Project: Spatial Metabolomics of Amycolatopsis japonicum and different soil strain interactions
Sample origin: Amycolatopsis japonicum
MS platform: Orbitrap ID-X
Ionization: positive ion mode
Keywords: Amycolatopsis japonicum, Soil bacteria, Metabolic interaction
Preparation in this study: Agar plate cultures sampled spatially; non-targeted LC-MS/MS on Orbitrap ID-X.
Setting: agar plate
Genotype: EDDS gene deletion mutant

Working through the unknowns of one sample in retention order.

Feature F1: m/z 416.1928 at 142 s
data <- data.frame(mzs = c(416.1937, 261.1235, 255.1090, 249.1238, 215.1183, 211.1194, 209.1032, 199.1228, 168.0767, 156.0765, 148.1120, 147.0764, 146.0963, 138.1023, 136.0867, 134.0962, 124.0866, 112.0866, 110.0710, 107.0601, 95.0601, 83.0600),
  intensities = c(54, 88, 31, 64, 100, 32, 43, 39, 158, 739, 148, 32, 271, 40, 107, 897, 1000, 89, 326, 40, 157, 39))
Likely formula C20H25N5O5 ([M+H]+, ion C20H26N5O5+). Class: Carboxylic acids and derivatives.

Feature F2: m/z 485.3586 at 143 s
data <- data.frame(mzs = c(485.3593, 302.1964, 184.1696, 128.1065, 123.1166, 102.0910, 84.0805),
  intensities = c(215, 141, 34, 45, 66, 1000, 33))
[M+H]+ of C26H48N2O6, probably CC1(C)CC(OC(=O)CCC(=O)OC2CC(C)(C)N(CCO)C(C)(C)C2)CC(C)(C)N1CCO.
Structure candidates for C26H48N2O6 [M+H]+, most likely first: CC1(C)CC(OC(=O)CCC(=O)OC2CC(C)(C)N(CCO)C(C)(C)C2)CC(C)(C)N1CCO 0.72; CCON1C(C)(C)CC(OC(=O)CCC(=O)OC2CC(C)(C)N(OCC)C(C)(C)C2)CC1(C)C 0.04; other 0.24

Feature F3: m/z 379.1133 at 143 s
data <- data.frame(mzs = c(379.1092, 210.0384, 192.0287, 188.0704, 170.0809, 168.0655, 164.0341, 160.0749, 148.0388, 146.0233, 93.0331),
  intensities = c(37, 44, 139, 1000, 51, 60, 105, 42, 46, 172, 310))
Ranked ion formulas (unconfirmed): C17H19N2O8+, score 0.79. Small ions: 170.0809 C8H12NO3+, 168.0655 C8H10NO3+, 93.0331 C6H5O+.

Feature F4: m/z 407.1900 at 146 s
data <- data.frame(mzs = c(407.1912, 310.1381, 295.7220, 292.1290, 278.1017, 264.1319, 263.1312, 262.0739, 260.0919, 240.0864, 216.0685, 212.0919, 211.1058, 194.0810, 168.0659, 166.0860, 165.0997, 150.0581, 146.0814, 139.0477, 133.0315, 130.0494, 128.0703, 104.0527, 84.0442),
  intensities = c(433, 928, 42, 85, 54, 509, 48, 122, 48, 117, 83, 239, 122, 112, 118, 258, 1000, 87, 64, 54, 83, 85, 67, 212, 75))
Likely formula C17H28N4O6 ([M+Na]+, ion C17H28N4NaO6+). A better scan would help confirm this.
Structure candidates for C17H28N4O6 [M+Na]+, most likely first: CC(=O)NCCCCC(NC(=O)CNC(C)=O)C(=O)N1CCCC1C(=O)O (in silico) 0.09; CC(=O)NCCCCC(NC(=O)C(C)NC=O)C(=O)N1CCCC1C(=O)O (in silico) 0.03; other 0.88

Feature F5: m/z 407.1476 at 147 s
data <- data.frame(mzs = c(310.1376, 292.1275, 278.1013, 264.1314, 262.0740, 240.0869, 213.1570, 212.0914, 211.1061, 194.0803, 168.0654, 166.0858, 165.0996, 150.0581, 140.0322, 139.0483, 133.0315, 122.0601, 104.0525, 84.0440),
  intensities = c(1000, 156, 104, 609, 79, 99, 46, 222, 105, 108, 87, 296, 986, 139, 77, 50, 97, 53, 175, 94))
Small ions: 168.0654 C8H10NO3+, 122.0601 C7H8NO+, 84.0440 C4H6NO+.

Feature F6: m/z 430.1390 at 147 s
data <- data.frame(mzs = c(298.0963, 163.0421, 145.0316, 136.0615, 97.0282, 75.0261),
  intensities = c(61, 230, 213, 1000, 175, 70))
Likely formula C16H23N5O7S ([M+H]+, ion C16H24N5O7S+).
Structure candidates for C16H23N5O7S [M+H]+, most likely first: CSCC1OC(n2cnc3c(NC4OC(CO)C(O)C4O)ncnc32)C(O)C1O (in silico) 0.20; other 0.80

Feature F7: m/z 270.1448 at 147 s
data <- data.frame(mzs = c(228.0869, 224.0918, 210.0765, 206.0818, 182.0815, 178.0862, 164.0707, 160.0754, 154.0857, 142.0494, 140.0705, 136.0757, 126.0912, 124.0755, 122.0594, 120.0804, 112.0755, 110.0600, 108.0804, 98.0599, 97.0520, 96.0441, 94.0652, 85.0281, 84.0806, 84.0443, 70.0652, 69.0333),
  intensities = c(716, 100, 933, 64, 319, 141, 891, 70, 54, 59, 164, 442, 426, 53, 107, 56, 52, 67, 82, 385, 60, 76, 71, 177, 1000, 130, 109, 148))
Tentative composition C12H20N3O4+.

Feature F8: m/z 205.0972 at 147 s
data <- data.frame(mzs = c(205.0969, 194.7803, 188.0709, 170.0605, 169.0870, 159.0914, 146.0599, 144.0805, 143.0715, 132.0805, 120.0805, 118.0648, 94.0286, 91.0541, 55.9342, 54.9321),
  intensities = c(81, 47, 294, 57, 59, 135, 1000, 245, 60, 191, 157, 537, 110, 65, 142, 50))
Likely formula C11H12N2O2 ([M+H]+, ion C11H13N2O2+). Class: Indoles and derivatives.
Structure candidates for C11H12N2O2 [M+H]+, most likely first: Tryptophan, NC(Cc1c[nH]c2ccccc12)C(=O)O 0.30; other 0.70

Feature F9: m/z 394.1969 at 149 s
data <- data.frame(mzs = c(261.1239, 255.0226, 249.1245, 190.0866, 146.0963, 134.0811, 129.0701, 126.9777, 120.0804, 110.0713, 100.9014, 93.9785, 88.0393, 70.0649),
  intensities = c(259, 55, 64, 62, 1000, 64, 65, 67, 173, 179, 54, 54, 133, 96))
Tentative composition C19H28N3O6+.

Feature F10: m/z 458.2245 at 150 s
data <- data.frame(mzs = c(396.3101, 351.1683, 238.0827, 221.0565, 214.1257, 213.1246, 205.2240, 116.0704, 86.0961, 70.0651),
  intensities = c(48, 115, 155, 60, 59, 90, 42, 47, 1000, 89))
Small ions: 86.0961 C5H12N+, 70.0651 C4H8N+. Often a marker: 86.0961 (leucine or isoleucine immonium); isomers are possible.

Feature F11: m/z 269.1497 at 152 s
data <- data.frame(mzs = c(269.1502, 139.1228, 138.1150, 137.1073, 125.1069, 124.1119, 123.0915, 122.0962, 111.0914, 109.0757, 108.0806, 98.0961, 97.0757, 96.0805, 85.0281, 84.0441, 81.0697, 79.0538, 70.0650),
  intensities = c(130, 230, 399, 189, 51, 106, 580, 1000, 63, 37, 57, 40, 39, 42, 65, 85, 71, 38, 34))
Tentative composition C13H21N2O4+. A better scan would help confirm this.

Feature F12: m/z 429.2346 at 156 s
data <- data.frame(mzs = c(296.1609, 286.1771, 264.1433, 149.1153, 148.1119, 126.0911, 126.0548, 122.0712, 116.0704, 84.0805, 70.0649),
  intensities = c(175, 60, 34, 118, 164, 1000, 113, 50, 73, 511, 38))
Tentative composition C19H33N4O7+. Another ion of the same compound would help confirm this.

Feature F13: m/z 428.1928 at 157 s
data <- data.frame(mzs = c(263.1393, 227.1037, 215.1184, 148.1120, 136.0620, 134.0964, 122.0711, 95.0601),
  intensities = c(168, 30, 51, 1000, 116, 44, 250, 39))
Ranked ion formulas (unconfirmed): C21H26N5O5+, score 0.59. If right, neutral C21H25N5O5, [M+H]+. Small ions: 148.1120 C10H14N+, 122.0711 C6H8N3+.

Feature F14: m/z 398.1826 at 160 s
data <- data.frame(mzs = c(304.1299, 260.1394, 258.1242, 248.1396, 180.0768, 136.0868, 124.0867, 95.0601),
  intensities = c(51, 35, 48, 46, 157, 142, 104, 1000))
Likely formula C20H23N5O4 ([M+H]+, ion C20H24N5O4+).

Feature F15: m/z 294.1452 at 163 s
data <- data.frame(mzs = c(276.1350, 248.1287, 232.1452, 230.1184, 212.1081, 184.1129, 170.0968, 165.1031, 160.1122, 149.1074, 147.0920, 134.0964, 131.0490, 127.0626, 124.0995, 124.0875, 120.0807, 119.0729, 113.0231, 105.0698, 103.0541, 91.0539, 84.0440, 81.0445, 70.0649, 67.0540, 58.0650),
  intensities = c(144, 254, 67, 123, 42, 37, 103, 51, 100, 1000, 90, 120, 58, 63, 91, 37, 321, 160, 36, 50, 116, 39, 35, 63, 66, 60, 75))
Tentative composition C14H20N3O4+.
